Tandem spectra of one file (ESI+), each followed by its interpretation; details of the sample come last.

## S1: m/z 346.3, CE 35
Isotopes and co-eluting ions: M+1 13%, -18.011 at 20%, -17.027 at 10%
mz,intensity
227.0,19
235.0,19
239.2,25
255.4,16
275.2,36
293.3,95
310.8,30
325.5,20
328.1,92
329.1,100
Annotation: Best ion formula, uncertain: C18H36NO5+. The call may need more than this one scan. RT = 78.4 min

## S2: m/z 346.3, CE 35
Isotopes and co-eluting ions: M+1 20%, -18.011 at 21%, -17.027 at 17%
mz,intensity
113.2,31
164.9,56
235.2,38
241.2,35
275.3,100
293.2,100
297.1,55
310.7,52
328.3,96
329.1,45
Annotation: Best ion formula, uncertain: C18H36NO5+. The call may need more than this one scan. RT = 78.4 min

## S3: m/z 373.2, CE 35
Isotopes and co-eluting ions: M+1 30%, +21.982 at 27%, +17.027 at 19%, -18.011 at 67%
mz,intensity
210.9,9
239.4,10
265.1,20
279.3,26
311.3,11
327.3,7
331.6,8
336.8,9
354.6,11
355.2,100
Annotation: Best ion formula, uncertain: C23H33O4+. The call may need more than this one scan. RT = 78.6 min

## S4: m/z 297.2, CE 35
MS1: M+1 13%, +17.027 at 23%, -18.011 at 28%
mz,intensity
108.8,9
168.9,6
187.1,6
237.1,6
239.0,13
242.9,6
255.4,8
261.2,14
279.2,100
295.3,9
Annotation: Best ion formula, uncertain: C18H33O3+. This scan alone may not settle the call. RT = 78.6 min

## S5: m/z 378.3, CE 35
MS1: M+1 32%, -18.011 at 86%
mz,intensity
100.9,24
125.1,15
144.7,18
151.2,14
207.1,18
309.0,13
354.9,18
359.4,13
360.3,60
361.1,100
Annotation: Best ion formula, uncertain: C19H40NO6+. The call may need more than this one scan. RT = 78.7 min

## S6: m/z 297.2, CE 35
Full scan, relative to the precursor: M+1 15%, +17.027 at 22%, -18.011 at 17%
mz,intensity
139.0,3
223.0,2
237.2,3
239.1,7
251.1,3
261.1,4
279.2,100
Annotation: Best ion formula, uncertain: C18H33O3+. This scan alone may not settle the call. RT = 78.7 min

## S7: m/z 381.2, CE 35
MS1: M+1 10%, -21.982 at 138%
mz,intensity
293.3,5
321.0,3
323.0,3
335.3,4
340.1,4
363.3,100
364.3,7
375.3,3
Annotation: Best ion formula, uncertain: C25H33O3+. The call may need more than this one scan. RT = 78.7 min

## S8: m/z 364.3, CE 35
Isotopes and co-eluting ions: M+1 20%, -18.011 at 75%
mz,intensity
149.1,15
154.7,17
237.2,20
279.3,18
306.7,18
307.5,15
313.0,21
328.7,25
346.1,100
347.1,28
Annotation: Best ion formula, uncertain: C18H38NO6+. The call may need more than this one scan. RT = 78.8 min

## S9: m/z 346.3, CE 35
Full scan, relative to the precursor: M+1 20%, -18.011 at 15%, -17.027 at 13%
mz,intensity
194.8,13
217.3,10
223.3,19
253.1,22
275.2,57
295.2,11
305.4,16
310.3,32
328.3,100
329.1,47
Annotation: Best ion formula, uncertain: C18H36NO5+. The call may need more than this one scan. RT = 78.8 min

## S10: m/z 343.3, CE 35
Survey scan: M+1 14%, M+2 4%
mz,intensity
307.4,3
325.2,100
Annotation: Best ion formula, uncertain: C20H39O2S+. The call may need more than this one scan. RT = 78.9 min

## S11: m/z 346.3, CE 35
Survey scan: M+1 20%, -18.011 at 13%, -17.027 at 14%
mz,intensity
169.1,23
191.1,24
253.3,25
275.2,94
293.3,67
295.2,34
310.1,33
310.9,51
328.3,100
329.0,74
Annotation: Best ion formula, uncertain: C18H36NO5+. The call may need more than this one scan. RT = 78.9 min

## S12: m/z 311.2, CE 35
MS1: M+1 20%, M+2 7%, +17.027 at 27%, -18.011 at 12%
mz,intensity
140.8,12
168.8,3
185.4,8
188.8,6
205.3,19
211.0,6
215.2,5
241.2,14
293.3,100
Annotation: Best ion formula, uncertain: C18H31O4+. The call may need more than this one scan. RT = 78.9 min

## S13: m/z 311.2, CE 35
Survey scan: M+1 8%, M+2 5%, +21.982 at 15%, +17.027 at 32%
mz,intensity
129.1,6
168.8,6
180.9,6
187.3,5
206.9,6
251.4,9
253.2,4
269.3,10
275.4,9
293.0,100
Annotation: Best ion formula, uncertain: C18H31O4+. The call may need more than this one scan. RT = 78.9 min

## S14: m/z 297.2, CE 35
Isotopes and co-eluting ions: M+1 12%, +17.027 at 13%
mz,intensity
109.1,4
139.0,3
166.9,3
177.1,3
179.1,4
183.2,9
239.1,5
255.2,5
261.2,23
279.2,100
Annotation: Best ion formula, uncertain: C18H33O3+. This scan alone may not settle the call. RT = 79.1 min

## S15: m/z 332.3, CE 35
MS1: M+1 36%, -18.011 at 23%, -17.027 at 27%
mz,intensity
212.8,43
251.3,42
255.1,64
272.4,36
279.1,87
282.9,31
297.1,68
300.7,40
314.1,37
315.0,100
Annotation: Best ion formula, uncertain: C18H38NO4+. The call may need more than this one scan. RT = 79.1 min

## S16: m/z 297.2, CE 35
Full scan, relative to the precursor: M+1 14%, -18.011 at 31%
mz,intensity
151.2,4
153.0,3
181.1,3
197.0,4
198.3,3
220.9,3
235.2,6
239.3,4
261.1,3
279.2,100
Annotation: Best ion formula, uncertain: C18H33O3+. This scan alone may not settle the call. RT = 79.1 min

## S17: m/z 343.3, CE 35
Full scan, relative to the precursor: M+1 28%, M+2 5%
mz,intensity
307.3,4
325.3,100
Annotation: Best ion formula, uncertain: C20H39O2S+. The call may need more than this one scan. RT = 79.2 min

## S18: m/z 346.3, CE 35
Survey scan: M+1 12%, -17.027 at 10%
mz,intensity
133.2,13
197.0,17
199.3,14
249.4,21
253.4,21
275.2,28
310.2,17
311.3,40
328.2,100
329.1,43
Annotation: Best ion formula, uncertain: C18H36NO5+. The call may need more than this one scan. RT = 79.2 min

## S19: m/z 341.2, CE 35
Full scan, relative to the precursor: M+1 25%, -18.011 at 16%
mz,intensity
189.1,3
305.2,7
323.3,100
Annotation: Best ion formula, uncertain: C23H33O2+. The call may need more than this one scan. RT = 79.3 min

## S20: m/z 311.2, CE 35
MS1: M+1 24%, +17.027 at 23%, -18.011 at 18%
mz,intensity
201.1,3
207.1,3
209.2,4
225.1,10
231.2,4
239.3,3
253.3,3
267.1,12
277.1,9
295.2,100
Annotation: Best ion formula, uncertain: C18H31O4+. The call may need more than this one scan. RT = 79.3 min

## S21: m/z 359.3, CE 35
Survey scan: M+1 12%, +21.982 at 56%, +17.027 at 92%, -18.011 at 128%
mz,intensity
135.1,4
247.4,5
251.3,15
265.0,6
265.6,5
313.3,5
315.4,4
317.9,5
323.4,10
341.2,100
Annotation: Best ion formula, uncertain: C23H35O3+. The call may need more than this one scan. RT = 79.3 min

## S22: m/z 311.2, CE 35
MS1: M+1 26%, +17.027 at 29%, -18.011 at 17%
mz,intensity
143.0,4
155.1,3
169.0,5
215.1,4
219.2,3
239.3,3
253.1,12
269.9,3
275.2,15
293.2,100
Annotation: Best ion formula, uncertain: C18H31O4+. The call may need more than this one scan. RT = 79.4 min

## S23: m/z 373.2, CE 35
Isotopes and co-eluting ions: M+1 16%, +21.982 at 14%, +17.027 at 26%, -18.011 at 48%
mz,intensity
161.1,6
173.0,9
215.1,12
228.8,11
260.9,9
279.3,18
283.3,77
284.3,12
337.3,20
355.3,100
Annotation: Best ion formula, uncertain: C23H33O4+. The call may need more than this one scan. RT = 79.4 min

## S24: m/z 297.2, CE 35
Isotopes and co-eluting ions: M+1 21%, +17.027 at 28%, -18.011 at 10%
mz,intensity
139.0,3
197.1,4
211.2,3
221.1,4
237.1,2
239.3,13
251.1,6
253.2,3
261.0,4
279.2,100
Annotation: Best ion formula, uncertain: C18H33O3+. The call may need more than this one scan. RT = 79.5 min

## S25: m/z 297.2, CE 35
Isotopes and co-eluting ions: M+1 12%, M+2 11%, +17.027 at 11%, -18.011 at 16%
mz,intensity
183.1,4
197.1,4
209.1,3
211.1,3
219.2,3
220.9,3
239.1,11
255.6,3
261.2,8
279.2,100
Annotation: Best ion formula, uncertain: C18H33O3+. The call may need more than this one scan. RT = 79.5 min

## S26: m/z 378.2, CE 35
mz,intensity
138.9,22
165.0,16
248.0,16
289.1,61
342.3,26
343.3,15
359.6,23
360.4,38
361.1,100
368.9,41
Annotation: Best ion formula, uncertain: C17H32NO8+. The call may need more than this one scan. The spectrum may be mixed. RT = 79.5 min

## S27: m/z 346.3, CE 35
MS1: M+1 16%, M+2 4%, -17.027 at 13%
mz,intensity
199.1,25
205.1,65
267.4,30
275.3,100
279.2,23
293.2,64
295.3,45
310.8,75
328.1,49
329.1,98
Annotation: Best ion formula, uncertain: C18H36NO5+. The call may need more than this one scan. RT = 79.6 min

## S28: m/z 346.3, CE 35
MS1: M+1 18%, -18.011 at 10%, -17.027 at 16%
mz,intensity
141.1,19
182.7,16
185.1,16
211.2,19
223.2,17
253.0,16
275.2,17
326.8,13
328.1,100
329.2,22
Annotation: Best ion formula, uncertain: C18H36NO5+. The call may need more than this one scan. RT = 79.7 min

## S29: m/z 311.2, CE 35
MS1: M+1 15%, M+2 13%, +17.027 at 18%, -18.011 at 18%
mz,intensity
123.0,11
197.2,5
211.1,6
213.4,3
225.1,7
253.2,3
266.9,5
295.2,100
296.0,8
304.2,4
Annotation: Best ion formula, uncertain: C18H31O4+. The call may need more than this one scan. RT = 79.8 min

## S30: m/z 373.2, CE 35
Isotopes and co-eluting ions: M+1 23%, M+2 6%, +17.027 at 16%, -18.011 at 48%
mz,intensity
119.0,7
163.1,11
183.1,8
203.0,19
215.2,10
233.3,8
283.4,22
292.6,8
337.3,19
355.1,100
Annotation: Best ion formula, uncertain: C23H33O4+. The call may need more than this one scan. RT = 79.8 min

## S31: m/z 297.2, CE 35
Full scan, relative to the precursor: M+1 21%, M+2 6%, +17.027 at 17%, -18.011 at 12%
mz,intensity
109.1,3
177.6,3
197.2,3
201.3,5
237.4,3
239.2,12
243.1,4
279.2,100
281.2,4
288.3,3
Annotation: Best ion formula, uncertain: C18H33O3+. The call may need more than this one scan. RT = 79.9 min

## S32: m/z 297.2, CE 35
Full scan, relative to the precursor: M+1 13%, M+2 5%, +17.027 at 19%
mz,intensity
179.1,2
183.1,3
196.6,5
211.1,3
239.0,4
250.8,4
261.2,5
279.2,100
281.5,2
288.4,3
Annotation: Best ion formula, uncertain: C18H33O3+. The call may need more than this one scan. RT = 79.9 min

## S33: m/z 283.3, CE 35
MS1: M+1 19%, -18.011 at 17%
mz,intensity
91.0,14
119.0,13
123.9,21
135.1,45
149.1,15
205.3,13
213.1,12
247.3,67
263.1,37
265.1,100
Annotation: Best ion formula, uncertain: C18H35O2+. The call may need more than this one scan. RT = 80.0 min

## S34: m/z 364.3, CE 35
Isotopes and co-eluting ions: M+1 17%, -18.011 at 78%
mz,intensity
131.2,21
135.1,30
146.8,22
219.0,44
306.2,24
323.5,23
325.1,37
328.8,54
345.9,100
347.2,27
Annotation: Best ion formula, uncertain: C18H38NO6+. The call may need more than this one scan. RT = 80.1 min

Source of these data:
Acquired on: LTQ-FT (Thermo Fisher Scientific)
Run details: a blank or control run
Data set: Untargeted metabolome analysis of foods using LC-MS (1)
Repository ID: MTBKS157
